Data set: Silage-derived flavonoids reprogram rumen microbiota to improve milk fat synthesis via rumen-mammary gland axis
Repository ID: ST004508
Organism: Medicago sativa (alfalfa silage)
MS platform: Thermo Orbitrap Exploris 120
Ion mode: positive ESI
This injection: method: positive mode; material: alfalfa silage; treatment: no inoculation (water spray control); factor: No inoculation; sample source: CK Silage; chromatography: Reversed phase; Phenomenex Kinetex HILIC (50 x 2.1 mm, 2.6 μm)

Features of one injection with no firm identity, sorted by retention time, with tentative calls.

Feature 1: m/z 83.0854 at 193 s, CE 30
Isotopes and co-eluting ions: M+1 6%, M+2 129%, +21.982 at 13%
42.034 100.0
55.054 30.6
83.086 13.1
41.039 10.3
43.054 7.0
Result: Ion formula C6H11+; adduct and structure open. Much of the strong signal is not assigned to this ion.

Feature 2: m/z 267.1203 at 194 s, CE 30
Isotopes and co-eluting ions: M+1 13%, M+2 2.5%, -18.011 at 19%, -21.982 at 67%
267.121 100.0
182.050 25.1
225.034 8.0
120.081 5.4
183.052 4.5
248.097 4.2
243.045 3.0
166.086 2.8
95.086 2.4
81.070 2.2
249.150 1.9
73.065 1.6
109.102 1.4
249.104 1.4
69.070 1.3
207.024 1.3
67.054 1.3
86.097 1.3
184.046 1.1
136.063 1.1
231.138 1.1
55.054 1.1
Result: By mass alone: 120.081 C8H10N+, 109.102 C8H13+, 95.086 C7H11+, 86.097 C5H12N+, 81.070 C6H9+, 73.065 C4H9O+, 69.070 C5H9+, 67.054 C5H7+.

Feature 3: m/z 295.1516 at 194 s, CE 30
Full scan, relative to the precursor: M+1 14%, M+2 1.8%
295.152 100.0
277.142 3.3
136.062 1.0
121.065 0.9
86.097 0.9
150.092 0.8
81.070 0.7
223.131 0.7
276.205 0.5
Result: Candidate ion formulas, none certain: C12H19N6O3+ (score 0.77, explains 91%). If right, neutral C12H18N6O3, [M+H]+. Under C12H19N6O3+: peaks explained: 277.142 C12H17N6O2+, 223.131 C9H15N6O+, 150.092 C9H12NO+, 136.062 C5H6N5+, 121.065 C8H9O+, 86.097 C5H12N+, 81.070 C6H9+. Precursor loses H2O to 277.142.

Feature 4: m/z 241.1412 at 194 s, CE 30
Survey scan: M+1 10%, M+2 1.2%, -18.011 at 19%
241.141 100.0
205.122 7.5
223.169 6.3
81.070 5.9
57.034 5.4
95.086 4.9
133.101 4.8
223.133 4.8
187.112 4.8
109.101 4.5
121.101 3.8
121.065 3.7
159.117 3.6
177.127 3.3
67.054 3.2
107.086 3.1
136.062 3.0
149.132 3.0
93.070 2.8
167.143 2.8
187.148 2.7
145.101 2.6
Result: By mass alone: 149.132 C11H17+, 136.062 C5H6N5+, 57.034 C3H5O+.

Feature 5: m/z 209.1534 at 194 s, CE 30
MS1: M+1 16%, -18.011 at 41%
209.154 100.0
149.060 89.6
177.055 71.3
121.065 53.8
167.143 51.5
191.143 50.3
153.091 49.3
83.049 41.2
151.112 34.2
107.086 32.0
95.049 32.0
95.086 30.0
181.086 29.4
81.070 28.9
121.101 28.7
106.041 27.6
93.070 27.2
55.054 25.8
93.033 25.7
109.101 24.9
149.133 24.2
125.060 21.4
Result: Ion formula C13H21O2+; adduct and structure open. Possibly formed in the source.
Peak assignments: 209.154 = C13H21O2+ (precursor); 191.143 = C13H19O+ (H2O lost); 167.143 = C11H19O+ (C2H2O lost); 153.091 = C9H13O2+ (C4H8 lost); 151.112 = C10H15O+ (C3H6O lost); 149.133 = C11H17+ (C2H4O2 lost); 125.060 = C7H9O2+ (C6H12 lost); 121.101 = C9H13+ (C4H8O2 lost); 121.065 = C8H9O+ (C5H12O lost); 109.101 = C8H13+; 107.086 = C8H11+; 106.041 = C7H6O+•; 95.086 = C7H11+; 95.049 = C6H7O+; 93.070 = C7H9+; 93.033 = C6H5O+; 83.049 = C5H7O+; 81.070 = C6H9+; 55.054 = C4H7+

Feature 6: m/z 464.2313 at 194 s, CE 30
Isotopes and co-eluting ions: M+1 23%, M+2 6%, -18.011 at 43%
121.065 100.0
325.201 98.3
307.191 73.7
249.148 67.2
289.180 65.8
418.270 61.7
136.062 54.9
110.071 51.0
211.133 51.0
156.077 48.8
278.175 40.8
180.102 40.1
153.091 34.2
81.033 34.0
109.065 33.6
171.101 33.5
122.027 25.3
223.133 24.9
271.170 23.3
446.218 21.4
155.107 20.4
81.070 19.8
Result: Likely formula C21H37NO8S ([M+H]+, ion C21H38NO8S+). This scan alone may not settle the call.
Peak assignments: 325.201 = C18H29O5+; 307.191 = C18H27O4+; 289.180 = C18H25O3+; 278.175 = C16H24NO3+; 271.170 = C18H23O2+; 249.148 = C15H21O3+; 223.133 = C13H19O3+; 211.133 = C12H19O3+; 180.102 = C10H14NO2+; 171.101 = C9H15O3+; 155.107 = C9H15O2+; 153.091 = C9H13O2+; 122.027 = C3H8NO2S+; 121.065 = C8H9O+; 109.065 = C7H9O+; 81.070 = C6H9+; 81.033 = C5H5O+

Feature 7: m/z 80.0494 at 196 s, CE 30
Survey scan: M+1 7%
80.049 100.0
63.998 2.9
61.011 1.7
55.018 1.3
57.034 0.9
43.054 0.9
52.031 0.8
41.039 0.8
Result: Ion formula probably C5H6N+.

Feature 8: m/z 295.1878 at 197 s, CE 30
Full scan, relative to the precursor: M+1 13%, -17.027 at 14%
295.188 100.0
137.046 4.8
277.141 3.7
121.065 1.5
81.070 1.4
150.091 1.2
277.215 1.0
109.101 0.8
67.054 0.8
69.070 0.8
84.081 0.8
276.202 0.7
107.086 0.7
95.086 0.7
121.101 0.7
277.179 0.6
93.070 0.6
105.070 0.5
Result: By mass alone: 137.046 C5H5N4O+, 109.101 C8H13+, 95.086 C7H11+, 93.070 C7H9+, 84.081 C5H10N+, 81.070 C6H9+, 69.070 C5H9+, 67.054 C5H7+.

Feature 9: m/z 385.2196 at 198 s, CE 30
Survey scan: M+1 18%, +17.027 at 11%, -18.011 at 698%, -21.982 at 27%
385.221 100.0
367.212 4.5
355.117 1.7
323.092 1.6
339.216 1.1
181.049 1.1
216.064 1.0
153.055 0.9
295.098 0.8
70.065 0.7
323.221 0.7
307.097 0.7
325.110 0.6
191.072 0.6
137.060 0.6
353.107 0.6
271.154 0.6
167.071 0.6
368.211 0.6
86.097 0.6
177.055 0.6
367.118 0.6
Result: By mass alone: 167.071 C9H11O3+, 86.097 C5H12N+, 70.065 C4H8N+.

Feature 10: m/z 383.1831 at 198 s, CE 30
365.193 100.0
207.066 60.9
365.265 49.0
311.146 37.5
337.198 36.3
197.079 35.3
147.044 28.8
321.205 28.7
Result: Ion formula C18H32KO6+; adduct and structure open. This ion alone may not settle the call. The spectrum may be mixed.

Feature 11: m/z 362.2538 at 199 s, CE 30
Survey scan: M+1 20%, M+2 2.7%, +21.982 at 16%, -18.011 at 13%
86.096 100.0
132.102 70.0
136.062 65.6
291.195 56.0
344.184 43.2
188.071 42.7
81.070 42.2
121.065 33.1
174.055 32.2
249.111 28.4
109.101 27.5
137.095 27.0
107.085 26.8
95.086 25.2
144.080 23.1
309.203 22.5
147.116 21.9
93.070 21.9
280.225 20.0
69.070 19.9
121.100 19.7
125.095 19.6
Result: Ion formula C18H36NO6+; adduct and structure open. This scan alone may not settle the call.
Peak assignments: 291.195 = C18H27O3+ (H9NO3 lost); 147.116 = C11H15+; 137.095 = C9H13O+; 125.095 = C8H13O+; 121.100 = C9H13+; 121.065 = C8H9O+; 109.101 = C8H13+; 107.085 = C8H11+; 95.086 = C7H11+; 93.070 = C7H9+; 81.070 = C6H9+; 69.070 = C5H9+

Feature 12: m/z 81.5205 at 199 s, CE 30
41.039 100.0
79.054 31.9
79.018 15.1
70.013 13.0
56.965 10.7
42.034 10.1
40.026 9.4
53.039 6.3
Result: No annotation. The spectrum may be mixed.

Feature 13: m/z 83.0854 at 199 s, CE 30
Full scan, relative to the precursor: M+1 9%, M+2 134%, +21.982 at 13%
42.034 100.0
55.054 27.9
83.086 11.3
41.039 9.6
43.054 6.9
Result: Ion formula C6H11+; adduct and structure open. Much of the strong signal is not assigned to this ion.

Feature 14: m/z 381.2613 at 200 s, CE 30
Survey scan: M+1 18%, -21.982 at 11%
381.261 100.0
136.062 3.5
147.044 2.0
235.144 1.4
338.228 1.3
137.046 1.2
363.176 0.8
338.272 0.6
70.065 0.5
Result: By mass alone: 137.046 C5H5N4O+, 136.062 C5H6N5+, 70.065 C4H8N+.

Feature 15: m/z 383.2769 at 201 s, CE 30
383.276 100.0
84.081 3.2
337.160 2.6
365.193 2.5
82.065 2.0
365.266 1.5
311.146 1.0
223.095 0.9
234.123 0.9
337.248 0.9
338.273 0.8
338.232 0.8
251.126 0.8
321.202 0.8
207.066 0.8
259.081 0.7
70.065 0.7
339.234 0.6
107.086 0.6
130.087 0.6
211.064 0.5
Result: Precursor loses H2O to 365.266. By mass alone: 107.086 C8H11+, 84.081 C5H10N+, 82.065 C5H8N+, 70.065 C4H8N+. The spectrum may be mixed.

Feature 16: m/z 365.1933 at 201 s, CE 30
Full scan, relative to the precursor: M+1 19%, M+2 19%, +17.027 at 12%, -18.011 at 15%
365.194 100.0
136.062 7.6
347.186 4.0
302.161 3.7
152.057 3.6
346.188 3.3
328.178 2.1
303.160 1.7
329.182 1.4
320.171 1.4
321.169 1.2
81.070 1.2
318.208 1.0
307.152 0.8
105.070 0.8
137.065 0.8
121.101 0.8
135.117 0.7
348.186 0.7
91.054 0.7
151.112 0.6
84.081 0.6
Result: Ion formula probably C18H30NaO6+. This ion alone may not settle the call.

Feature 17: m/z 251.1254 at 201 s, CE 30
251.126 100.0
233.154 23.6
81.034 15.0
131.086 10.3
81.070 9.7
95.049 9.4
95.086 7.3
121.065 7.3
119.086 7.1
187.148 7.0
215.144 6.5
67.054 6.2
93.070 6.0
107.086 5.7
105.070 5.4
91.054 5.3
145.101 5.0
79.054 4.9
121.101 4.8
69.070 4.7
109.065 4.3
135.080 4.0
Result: By mass alone: 121.101 C9H13+, 109.065 C7H9O+, 107.086 C8H11+, 95.086 C7H11+, 95.049 C6H7O+, 93.070 C7H9+, 81.070 C6H9+, 81.034 C5H5O+, 79.054 C6H7+, 69.070 C5H9+, 67.054 C5H7+. The spectrum may be mixed.

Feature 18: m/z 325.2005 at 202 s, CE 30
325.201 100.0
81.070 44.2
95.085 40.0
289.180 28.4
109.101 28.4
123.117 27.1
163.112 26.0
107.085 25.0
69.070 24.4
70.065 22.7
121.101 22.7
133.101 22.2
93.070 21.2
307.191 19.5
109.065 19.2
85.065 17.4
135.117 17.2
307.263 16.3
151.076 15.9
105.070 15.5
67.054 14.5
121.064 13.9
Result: Precursor loses H2O to 307.191, 2 H2O to 289.180. By mass alone: 163.112 C11H15O+, 151.076 C9H11O2+, 135.117 C10H15+, 133.101 C10H13+, 123.117 C9H15+, 121.101 C9H13+, 121.064 C8H9O+, 109.101 C8H13+, 109.065 C7H9O+, 107.085 C8H11+, 105.070 C8H9+, 95.085 C7H11+, 93.070 C7H9+, 85.065 C5H9O+, 81.070 C6H9+, 70.065 C4H8N+, 69.070 C5H9+, 67.054 C5H7+. The spectrum may be mixed.

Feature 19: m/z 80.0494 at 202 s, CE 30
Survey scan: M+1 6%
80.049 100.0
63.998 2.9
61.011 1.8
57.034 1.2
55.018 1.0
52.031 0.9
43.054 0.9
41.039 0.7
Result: Ion formula probably C5H6N+.

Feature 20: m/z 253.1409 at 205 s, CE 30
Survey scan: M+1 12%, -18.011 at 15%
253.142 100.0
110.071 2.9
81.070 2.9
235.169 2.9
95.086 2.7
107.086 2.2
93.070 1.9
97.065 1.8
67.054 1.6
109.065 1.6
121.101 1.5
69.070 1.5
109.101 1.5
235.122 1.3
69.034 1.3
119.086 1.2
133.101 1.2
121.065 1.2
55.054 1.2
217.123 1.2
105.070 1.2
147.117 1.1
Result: By mass alone: 110.071 C5H8N3+, 109.101 C8H13+, 97.065 C6H9O+, 95.086 C7H11+, 81.070 C6H9+, 69.070 C5H9+, 69.034 C4H5O+, 67.054 C5H7+, 55.054 C4H7+.

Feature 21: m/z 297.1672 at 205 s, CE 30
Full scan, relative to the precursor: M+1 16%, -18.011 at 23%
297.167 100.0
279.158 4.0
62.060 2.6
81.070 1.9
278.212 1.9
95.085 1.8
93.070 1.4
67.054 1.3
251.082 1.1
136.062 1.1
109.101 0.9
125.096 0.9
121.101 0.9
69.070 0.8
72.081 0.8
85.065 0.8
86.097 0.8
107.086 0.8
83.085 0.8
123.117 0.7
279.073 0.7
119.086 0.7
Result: By mass alone: 136.062 C5H6N5+, 125.096 C8H13O+, 123.117 C9H15+, 121.101 C9H13+, 119.086 C9H11+, 109.101 C8H13+, 107.086 C8H11+, 95.085 C7H11+, 93.070 C7H9+, 86.097 C5H12N+, 85.065 C5H9O+, 83.085 C6H11+, 81.070 C6H9+, 72.081 C4H10N+, 69.070 C5H9+, 67.054 C5H7+, 62.060 C2H8NO+.

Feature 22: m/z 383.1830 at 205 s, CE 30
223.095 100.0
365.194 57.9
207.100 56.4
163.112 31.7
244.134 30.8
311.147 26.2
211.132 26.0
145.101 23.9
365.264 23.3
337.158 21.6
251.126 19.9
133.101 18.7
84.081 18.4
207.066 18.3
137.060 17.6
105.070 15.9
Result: By mass alone: 163.112 C11H15O+, 145.101 C11H13+, 133.101 C10H13+, 105.070 C8H9+, 84.081 C5H10N+. The spectrum may be mixed.
